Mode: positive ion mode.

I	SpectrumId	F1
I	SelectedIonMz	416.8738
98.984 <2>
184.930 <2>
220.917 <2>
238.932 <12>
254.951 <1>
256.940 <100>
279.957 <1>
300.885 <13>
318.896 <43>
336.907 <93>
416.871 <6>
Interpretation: Likely inorganic or metal-containing ion. (p = 0.80). Observed at 4.4 min.

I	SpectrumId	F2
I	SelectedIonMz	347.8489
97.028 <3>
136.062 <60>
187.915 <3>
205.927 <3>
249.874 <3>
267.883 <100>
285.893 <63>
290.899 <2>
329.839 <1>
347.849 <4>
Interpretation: Likely inorganic or metal-containing ion. (p = 0.80). Observed at 4.4 min.

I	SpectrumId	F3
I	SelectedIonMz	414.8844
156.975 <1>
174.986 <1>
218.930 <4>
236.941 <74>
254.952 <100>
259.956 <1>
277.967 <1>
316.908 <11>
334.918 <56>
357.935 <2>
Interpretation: Likely inorganic or metal-containing ion. (p = 0.80). Observed at 4.4 min.

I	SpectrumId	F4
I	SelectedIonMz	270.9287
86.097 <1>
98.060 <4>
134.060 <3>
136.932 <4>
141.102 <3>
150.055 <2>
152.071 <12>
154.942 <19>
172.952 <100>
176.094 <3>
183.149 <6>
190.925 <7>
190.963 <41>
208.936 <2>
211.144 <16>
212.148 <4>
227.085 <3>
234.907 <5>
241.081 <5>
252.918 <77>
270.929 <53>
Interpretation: Likely inorganic or metal-containing ion. (p = 0.80). Observed at 4.4 min.

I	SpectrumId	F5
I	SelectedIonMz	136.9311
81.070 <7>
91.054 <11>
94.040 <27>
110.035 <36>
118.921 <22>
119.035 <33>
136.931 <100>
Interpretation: Precursor loses H2O to 118.921. No formula scored well. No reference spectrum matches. Observed at 4.4 min.

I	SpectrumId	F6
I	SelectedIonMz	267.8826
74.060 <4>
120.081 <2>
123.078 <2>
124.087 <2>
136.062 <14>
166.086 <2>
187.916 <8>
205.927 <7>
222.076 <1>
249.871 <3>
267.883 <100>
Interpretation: Likely inorganic or metal-containing ion. (p = 0.80). Observed at 4.4 min.

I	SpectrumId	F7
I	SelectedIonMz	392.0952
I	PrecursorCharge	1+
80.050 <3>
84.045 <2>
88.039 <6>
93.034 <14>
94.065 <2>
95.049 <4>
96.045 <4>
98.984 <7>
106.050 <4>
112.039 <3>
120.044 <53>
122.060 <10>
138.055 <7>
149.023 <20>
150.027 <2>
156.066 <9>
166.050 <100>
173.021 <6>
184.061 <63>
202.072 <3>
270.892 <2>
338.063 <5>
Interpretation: Fragments with one fitting formula: 156.066 C7H10NO3+, 138.055 C7H8NO2+, 122.060 C7H8NO+, 93.034 C6H5O+, 88.039 C3H6NO2+. Formula candidates: C16H19NNaO9+ (100% of fragment height). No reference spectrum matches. Observed at 4.4 min.

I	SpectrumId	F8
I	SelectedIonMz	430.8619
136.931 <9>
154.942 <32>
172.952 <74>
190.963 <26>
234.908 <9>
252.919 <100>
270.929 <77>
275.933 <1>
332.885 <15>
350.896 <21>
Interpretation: Likely inorganic or metal-containing ion. (p = 0.80). Observed at 4.4 min.

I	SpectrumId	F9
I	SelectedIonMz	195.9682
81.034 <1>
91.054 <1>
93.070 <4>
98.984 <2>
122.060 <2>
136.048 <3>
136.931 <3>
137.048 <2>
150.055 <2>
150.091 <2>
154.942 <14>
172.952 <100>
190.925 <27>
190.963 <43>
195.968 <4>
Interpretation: Likely inorganic or metal-containing ion. A better scan would help confirm this. (p = 0.78). Observed at 4.4 min.

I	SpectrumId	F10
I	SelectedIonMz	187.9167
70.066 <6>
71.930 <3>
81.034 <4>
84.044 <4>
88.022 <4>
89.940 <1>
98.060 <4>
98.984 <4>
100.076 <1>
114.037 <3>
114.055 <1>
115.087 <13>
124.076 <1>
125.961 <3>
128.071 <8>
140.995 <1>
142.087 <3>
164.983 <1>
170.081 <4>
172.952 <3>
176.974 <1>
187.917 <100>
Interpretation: No formula scored well. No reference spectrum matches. Observed at 4.4 min.

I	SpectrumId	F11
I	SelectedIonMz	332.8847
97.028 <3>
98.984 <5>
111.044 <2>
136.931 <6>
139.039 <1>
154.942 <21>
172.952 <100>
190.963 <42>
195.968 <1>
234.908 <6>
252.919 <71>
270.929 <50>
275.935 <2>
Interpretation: Likely inorganic or metal-containing ion. (p = 0.80). Observed at 4.5 min.

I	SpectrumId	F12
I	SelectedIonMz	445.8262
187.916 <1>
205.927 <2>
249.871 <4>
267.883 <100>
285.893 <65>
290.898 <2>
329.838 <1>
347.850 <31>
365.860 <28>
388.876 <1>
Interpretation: Likely inorganic or metal-containing ion. (p = 0.80). Observed at 4.5 min.

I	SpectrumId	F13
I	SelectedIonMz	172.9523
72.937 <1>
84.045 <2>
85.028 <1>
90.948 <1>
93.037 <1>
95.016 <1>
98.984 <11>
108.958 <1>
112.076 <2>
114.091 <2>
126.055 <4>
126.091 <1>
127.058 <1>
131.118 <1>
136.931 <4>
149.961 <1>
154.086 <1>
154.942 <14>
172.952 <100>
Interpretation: Likely iron adduct ion: FeC2H3N3O3+. (p = 0.72). Observed at 4.5 min.

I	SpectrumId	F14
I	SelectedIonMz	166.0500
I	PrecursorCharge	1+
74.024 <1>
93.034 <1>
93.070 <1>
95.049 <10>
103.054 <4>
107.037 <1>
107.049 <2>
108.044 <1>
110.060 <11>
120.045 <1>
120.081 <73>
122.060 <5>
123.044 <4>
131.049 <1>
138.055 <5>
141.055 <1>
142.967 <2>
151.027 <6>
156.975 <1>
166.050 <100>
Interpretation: Ion C8H8NO3+, likely [M+H]+ of C8H7NO3; structure open. Observed at 4.5 min.

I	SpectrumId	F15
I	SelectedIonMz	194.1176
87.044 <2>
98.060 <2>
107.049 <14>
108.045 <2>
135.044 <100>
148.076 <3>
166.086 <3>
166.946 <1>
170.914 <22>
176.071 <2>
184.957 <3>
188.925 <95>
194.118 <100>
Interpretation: [M]+ of C11H16NO2; best candidate, uncertain: (4-carboxyphenyl)methyl-trimethylazanium, C[N+](C)(C)Cc1ccc(C(=O)O)cc1. Observed at 4.6 min.

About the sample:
Organism or sample type: Ampelomyces
Mass spectrometer: Q Exactive
Study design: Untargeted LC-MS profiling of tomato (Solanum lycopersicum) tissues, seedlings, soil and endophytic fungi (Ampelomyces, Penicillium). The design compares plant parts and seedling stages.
Extract: methanol-water (1:1)
Time: 24 h
Material: fungal Mycelia
Method: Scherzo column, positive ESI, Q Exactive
Title: Tomato Endophyte Positive Mode
Tags: Tomato, Endophyte
